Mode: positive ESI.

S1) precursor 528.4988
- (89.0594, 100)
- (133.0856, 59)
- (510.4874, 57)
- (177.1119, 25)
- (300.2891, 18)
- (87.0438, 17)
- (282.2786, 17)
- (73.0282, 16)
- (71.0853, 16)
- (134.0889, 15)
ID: Likely formula C32H65NO4 ([M+H]+, ion C32H66NO4+). Likely class: Sphingolipids. Confidence 0.94. Elutes at 368 s. Collision energy 35.
Peak formulas, by exact mass: 71.0853: C5H11+; 73.0282: C3H5O2+; 87.0438: C4H7O2+; 282.2786: C18H36NO+; 300.2891: C18H38NO2+; 510.4874: C32H64NO3+

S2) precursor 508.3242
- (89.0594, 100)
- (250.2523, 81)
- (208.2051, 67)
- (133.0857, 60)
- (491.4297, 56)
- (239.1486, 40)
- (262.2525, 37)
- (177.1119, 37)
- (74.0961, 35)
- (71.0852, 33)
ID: Best ion formula, uncertain: C26H47NNaO7+. Confidence 0.79. Elutes at 353 s. Collision energy 35.
Peak formulas, by exact mass: 71.0852: C5H11+; 74.0961: C4H12N+; 208.2051: C14H26N+; 239.1486: C10H23O6+; 250.2523: C17H32N+; 262.2525: C18H32N+

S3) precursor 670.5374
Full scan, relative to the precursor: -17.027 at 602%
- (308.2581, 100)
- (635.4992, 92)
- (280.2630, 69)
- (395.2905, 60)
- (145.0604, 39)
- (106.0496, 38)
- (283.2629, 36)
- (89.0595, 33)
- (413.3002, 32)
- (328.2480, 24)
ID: Mass differences fit H2O + NH3 to 635.4992. Low-mass fragments fit 145.0604 C5H9N2O3+, 106.0496 C3H8NO3+, 89.0595 C4H9O2+. Often a marker: 89.0595 (polyethylene glycol unit); isomers are possible. Elutes at 347 s. Collision energy 35.

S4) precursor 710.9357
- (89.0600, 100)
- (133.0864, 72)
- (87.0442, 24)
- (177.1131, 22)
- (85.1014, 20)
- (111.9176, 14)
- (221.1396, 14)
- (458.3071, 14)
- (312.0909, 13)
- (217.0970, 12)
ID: Low-mass fragments fit 89.0600 C4H9O2+, 87.0442 C4H7O2+, 85.1014 C6H13+. Often a marker: 89.0600 (polyethylene glycol unit); isomers are possible. Elutes at 335 s. Collision energy 35.

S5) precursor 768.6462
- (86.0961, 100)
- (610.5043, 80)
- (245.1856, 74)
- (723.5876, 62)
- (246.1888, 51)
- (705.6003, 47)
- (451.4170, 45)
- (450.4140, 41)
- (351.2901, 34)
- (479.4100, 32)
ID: Mass differences fit C2H7N to 723.5876. Low-mass fragments fit 86.0961 C5H12N+. Often a marker: 86.0961 (leucine or isoleucine immonium); isomers are possible. Elutes at 323 s. Collision energy 35.

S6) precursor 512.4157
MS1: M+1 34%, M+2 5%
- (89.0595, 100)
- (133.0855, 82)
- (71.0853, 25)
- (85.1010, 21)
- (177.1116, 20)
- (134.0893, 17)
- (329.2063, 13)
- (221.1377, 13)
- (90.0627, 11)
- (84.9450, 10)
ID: [M+NH4]+ of C26H54O8; a weak lead is Dodecylheptaglycol, CCCCCCCCCCCCOCCOCCOCCOCCOCCOCCOCCO or something close to it. Likely class: Organooxygen compounds. Confidence 0.51. Elutes at 361 s. Collision energy 35.
Peak formulas, by exact mass: 71.0853: C5H11+; 85.1010: C6H13+; 89.0595: C4H9O2+; 177.1116: C8H17O4+; 221.1377: C10H21O5+
Structure candidates for C26H54O8 [M+NH4]+, most likely first: 36% Dodecylheptaglycol, CCCCCCCCCCCCOCCOCCOCCOCCOCCOCCOCCO; 64% other

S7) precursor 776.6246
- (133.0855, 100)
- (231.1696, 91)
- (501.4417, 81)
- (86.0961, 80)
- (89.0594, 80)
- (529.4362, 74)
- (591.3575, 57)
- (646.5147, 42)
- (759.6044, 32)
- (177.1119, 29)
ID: Low-mass fragments fit 89.0594 C4H9O2+, 86.0961 C5H12N+. Often a marker: 89.0594 (polyethylene glycol unit), 86.0961 (leucine or isoleucine immonium); isomers are possible. The spectrum may be mixed. Elutes at 319 s. Collision energy 35.

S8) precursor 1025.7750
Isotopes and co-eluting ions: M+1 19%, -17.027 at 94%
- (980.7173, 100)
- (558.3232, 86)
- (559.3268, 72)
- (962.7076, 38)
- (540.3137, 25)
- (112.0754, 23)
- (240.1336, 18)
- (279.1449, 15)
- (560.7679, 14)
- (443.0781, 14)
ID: Mass differences fit C2H7N to 980.7173. Low-mass fragments fit 112.0754 C6H10NO+. Elutes at 315 s. Collision energy 35.

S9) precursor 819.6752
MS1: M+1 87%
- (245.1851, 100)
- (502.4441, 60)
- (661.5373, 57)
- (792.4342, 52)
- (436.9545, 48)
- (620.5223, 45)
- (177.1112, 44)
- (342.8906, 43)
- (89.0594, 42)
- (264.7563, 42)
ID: Low-mass fragments fit 89.0594 C4H9O2+. Often a marker: 89.0594 (polyethylene glycol unit); isomers are possible. Elutes at 341 s. Collision energy 35.

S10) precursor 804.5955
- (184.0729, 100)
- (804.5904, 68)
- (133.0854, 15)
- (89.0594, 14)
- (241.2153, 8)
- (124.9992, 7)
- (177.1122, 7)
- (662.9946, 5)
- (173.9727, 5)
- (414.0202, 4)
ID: Low-mass fragments fit 89.0594 C4H9O2+. Elutes at 365 s. Collision energy 35.

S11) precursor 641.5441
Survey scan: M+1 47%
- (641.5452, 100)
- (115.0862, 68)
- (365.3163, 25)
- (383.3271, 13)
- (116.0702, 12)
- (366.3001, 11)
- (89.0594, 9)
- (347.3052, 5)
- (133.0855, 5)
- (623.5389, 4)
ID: Likely formula C37H72N2O6 ([M+H]+, ion C37H73N2O6+). Confidence 0.88. Elutes at 334 s. Collision energy 35.
Peak formulas, by exact mass: 115.0862: C5H11N2O+; 116.0702: C5H10NO2+; 347.3052: C22H39N2O+; 365.3163: C22H41N2O2+; 366.3001: C22H40NO3+; 641.5452: precursor
Structure candidates for C37H72N2O6 [M+H]+, most likely first: 12% CC(C)CCCCCCCCCCCC(CC(=O)NC(CCCN)C(=O)O)OC(=O)CC(O)CCCCCCCCCC(C)C (in silico); 4% CC(C)CCCCCCCCCCCC(O)CC(=O)NC(CCCN)C(=O)OC(CCCCCCCCCC(C)C)CC(=O)O (in silico); 84% other

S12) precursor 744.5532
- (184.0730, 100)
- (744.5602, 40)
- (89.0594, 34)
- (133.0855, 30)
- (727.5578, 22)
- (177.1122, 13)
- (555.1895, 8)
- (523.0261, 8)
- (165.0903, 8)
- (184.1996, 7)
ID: Likely formula C41H78NO8P ([M+H]+, ion C41H79NO8P+). Confidence 0.84. The spectrum may be mixed. Elutes at 360 s. Collision energy 35.
Peak formulas, by exact mass: 165.0903: C10H13O2+; 184.0730: C5H15NO4P+; 744.5602: precursor

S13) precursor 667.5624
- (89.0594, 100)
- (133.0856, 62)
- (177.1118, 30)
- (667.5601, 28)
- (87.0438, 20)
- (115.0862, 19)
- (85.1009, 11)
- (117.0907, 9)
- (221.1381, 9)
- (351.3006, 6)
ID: Low-mass fragments fit 117.0907 C6H13O2+, 115.0862 C5H11N2O+, 89.0594 C4H9O2+, 87.0438 C4H7O2+, 85.1009 C6H13+. Often a marker: 89.0594 (polyethylene glycol unit); isomers are possible. The spectrum may be mixed. Elutes at 359 s. Collision energy 35.

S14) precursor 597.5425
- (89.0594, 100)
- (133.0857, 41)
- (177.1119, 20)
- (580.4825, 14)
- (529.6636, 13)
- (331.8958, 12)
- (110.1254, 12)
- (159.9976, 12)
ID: Low-mass fragments fit 89.0594 C4H9O2+. Often a marker: 89.0594 (polyethylene glycol unit); isomers are possible. Elutes at 335 s. Collision energy 35.

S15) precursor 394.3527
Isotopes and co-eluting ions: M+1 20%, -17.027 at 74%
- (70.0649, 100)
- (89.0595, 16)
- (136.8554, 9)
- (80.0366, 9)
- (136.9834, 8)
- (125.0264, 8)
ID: Best ion formula, uncertain: C21H48NO5+. Another ion of the same compound would help confirm this. Confidence 0.68. Elutes at 350 s. Collision energy 35.

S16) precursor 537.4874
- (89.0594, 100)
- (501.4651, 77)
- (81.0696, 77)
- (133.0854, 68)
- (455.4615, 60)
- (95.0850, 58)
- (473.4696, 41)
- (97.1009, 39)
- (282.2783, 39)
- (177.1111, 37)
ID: Best ion formula, uncertain: C34H65O4+. Confidence 0.64. The spectrum may be mixed. Elutes at 366 s. Collision energy 35.
Peak formulas, by exact mass: 81.0696: C6H9+; 95.0850: C7H11+; 97.1009: C7H13+; 473.4696: C33H61O+; 501.4651: C34H61O2+

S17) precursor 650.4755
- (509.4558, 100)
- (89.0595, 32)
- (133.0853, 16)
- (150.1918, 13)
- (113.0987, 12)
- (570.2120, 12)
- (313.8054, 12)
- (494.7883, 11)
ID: Best ion formula, uncertain: C34H69NO8P+. Confidence 0.80. The spectrum may be mixed. Elutes at 350 s. Collision energy 35.
Peak formulas, by exact mass: 509.4558: C32H61O4+

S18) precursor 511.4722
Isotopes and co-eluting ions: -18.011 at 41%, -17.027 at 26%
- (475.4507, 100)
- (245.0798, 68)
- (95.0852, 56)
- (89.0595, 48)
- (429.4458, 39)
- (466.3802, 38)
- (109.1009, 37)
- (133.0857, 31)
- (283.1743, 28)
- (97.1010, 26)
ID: Mass differences fit 2 H2O to 475.4507. Low-mass fragments fit 109.1009 C8H13+, 97.1010 C7H13+, 95.0852 C7H11+, 89.0595 C4H9O2+. Often a marker: 89.0595 (polyethylene glycol unit); isomers are possible. Elutes at 346 s. Collision energy 35.

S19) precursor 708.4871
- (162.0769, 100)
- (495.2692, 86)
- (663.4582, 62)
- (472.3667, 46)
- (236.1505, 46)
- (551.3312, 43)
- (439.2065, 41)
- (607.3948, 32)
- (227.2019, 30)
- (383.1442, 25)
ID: Low-mass fragments fit 162.0769 C7H8N5+. Elutes at 352 s. Collision energy 35.

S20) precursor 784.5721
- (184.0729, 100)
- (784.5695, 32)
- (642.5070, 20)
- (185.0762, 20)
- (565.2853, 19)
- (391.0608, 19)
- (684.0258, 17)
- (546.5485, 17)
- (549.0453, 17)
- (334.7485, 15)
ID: Unassigned. The spectrum may be mixed. Elutes at 354 s. Collision energy 35.

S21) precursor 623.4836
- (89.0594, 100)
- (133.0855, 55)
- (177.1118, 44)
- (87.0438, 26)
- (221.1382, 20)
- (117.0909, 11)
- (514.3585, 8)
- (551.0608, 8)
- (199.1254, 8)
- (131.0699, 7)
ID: Tentative formulas, best first: C35H68NaO7+ 0.19. Low-mass fragments fit 131.0699 C6H11O3+, 117.0909 C6H13O2+, 89.0594 C4H9O2+, 87.0438 C4H7O2+. Often a marker: 89.0594 (polyethylene glycol unit); isomers are possible. Elutes at 332 s. Collision energy 35.

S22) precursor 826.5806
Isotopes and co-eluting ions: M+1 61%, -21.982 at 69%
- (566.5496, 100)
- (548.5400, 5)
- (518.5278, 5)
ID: A weak lead: PI-Cer 36:0;O3, C42H84NO12P, [M+H]+. Confidence 0.56. Elutes at 321 s. Collision energy 35.
Peak formulas, by exact mass: 518.5278: C35H68NO+; 548.5400: C36H70NO2+; 566.5496: C36H72NO3+

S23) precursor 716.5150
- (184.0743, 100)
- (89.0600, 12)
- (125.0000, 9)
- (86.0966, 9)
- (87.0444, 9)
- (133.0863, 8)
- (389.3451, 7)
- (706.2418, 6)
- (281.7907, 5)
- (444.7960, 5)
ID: Low-mass fragments fit 89.0600 C4H9O2+, 87.0444 C4H7O2+, 86.0966 C5H12N+. The spectrum may be mixed. Elutes at 344 s. Collision energy 35.

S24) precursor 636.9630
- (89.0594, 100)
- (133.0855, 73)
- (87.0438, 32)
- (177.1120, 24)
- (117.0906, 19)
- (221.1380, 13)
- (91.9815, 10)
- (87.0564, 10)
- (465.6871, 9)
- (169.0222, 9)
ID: Low-mass fragments fit 117.0906 C6H13O2+, 89.0594 C4H9O2+, 87.0438 C4H7O2+. Often a marker: 89.0594 (polyethylene glycol unit); isomers are possible. Elutes at 350 s. Collision energy 35.

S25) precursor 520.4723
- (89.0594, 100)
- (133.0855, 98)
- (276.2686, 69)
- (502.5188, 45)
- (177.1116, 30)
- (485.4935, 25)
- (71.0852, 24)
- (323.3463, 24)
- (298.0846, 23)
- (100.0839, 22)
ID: Low-mass fragments fit 89.0594 C4H9O2+, 71.0852 C5H11+. Often a marker: 89.0594 (polyethylene glycol unit); isomers are possible. Elutes at 364 s. Collision energy 35.

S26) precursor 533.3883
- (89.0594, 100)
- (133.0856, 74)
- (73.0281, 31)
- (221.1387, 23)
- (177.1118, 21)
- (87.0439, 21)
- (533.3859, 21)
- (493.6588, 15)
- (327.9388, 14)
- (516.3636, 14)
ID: Low-mass fragments fit 89.0594 C4H9O2+, 87.0439 C4H7O2+, 73.0281 C3H5O2+. Often a marker: 89.0594 (polyethylene glycol unit); isomers are possible. The spectrum may be mixed. Elutes at 320 s. Collision energy 35.

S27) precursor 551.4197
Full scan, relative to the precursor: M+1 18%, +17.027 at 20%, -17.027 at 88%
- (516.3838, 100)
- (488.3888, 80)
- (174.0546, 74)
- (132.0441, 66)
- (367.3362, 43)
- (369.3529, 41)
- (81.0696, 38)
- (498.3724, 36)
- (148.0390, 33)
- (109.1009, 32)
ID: [M+NH4]+ of C35H51NO3; a weak lead is CC(C)CCCC(C)C1CCC2C3CCC4CC(=O)C(C5(O)C(=O)Nc6ccccc65)CC4(C)C3CCC12C or something close to it. Confidence 0.51. Elutes at 316 s. Collision energy 35.
Peak formulas, by exact mass: 81.0696: C6H9+; 109.1009: C8H13+; 132.0441: C8H6NO+; 148.0390: C8H6NO2+; 174.0546: C10H8NO2+; 488.3888: C34H50NO+; 498.3724: C35H48NO+; 516.3838: C35H50NO2+
Structure candidates for C35H51NO3 [M+NH4]+, most likely first: 43% CC(C)CCCC(C)C1CCC2C3CCC4CC(=O)C(C5(O)C(=O)Nc6ccccc65)CC4(C)C3CCC12C; 8% CC(C)CCCC(C)C1CCC2C3CCC4C(C5(O)C(=O)Nc6ccccc65)C(=O)CCC4(C)C3CCC12C; 49% other

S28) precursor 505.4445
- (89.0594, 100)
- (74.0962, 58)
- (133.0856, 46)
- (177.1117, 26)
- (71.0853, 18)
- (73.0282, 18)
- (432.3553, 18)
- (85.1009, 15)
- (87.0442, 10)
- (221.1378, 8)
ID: Low-mass fragments fit 89.0594 C4H9O2+, 87.0442 C4H7O2+, 85.1009 C6H13+, 74.0962 C4H12N+, 73.0282 C3H5O2+, 71.0853 C5H11+. Often a marker: 89.0594 (polyethylene glycol unit); isomers are possible. The spectrum may be mixed. Elutes at 337 s. Collision energy 35.

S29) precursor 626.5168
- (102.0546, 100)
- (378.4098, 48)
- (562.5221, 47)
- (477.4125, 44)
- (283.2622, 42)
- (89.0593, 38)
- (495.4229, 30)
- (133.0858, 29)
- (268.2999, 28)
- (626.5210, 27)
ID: Best ion formula, uncertain: C36H69N2O6+. The selected precursor is its M+1 isotope peak. Confidence 0.72. The spectrum may be mixed. Elutes at 313 s. Collision energy 35.

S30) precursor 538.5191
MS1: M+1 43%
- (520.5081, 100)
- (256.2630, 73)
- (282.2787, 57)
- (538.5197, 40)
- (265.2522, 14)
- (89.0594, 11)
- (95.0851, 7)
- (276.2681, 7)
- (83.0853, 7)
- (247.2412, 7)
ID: Likely formula C34H67NO3 ([M+H]+, ion C34H68NO3+). Confidence 0.86. Elutes at 359 s. Collision energy 35.
Peak formulas, by exact mass: 83.0853: C6H11+; 95.0851: C7H11+; 247.2412: C18H31+; 256.2630: C16H34NO+; 265.2522: C18H33O+; 276.2681: C19H34N+; 282.2787: C18H36NO+; 520.5081: C34H66NO2+; 538.5197: precursor
Structure candidates for C34H67NO3 [M+H]+, most likely first: 12% N-palmitoyl-3-ketodihydrosphingosine, CCCCCCCCCCCCCCCC(=O)NC(CO)C(=O)CCCCCCCCCCCCCCC; 88% other

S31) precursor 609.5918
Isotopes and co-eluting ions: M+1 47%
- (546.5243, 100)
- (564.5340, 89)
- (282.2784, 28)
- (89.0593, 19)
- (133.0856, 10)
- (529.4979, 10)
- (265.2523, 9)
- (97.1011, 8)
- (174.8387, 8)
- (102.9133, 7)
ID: Mass differences fit C2H7N to 564.5340. Low-mass fragments fit 97.1011 C7H13+, 89.0593 C4H9O2+. Often a marker: 89.0593 (polyethylene glycol unit); isomers are possible. Elutes at 369 s. Collision energy 35.

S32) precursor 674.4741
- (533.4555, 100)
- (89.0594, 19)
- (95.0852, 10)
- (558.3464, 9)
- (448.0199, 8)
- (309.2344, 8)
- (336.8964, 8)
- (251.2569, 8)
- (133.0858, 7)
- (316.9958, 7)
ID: Best ion formula, uncertain: C36H69NO8P+. Confidence 0.81. The spectrum may be mixed. Elutes at 329 s. Collision energy 35.
Peak formulas, by exact mass: 95.0852: C7H11+; 533.4555: C34H61O4+

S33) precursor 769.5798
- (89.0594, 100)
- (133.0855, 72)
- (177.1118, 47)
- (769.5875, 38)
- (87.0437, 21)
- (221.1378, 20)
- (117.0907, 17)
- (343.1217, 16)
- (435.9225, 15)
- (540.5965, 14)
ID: Low-mass fragments fit 117.0907 C6H13O2+, 89.0594 C4H9O2+, 87.0437 C4H7O2+. Often a marker: 89.0594 (polyethylene glycol unit); isomers are possible. Elutes at 365 s. Collision energy 35.

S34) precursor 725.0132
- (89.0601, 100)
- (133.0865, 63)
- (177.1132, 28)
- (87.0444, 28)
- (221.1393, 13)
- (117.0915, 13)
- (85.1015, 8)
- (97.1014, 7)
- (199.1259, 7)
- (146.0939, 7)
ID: Low-mass fragments fit 97.1014 C7H13+, 85.1015 C6H13+. Elutes at 348 s. Collision energy 35.

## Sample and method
Source: Homo sapiens
Acquired on: Obitrap ID-X Tribrid
Method: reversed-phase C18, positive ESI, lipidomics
Material: tibial bone
Decomposition stage: Skeletonised
Time: 219 days post-mortem
Clinical group: deceased body donor
Data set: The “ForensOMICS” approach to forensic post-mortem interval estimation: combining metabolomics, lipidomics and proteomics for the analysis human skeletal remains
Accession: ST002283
